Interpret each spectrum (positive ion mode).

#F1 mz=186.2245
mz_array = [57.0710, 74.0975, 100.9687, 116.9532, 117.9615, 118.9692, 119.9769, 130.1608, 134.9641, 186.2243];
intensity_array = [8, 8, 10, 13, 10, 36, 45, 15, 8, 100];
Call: Losses from the precursor: C4H8 to 130.1608. Small ions: 74.0975 C4H12N+, 57.0710 C4H9+. Retention 7.3 min.

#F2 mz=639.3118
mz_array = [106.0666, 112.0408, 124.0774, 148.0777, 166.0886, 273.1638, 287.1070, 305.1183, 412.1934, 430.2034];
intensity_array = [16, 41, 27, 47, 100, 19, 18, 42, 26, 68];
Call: No annotation. Retention 5.4 min.

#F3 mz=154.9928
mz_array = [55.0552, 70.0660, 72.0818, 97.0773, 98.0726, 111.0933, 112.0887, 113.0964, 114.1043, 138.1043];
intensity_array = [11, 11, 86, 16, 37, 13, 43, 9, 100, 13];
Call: No confident match or formula. Retention 8.4 min.

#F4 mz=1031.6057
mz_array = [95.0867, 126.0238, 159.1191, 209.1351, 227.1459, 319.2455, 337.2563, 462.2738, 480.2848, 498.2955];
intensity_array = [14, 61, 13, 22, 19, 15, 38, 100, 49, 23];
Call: Small ions: 95.0867 C7H11+. Retention 5.5 min.

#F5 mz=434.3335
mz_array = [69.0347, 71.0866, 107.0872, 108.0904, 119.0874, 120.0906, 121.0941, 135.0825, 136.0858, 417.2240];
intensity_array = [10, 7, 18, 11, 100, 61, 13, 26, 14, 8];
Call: Ion formula probably C27H45O4+. What was isolated is the M+1 isotope of that ion. Retention 6.7 min.

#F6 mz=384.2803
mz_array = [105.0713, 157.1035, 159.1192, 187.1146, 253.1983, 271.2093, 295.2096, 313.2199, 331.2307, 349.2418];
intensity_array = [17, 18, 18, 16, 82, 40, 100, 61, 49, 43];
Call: Losses from the precursor: H2O + NH3 to 349.2418. Retention 4.2 min.

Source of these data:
Source: Mus musculus
MS platform: Q Exactive
Dataset: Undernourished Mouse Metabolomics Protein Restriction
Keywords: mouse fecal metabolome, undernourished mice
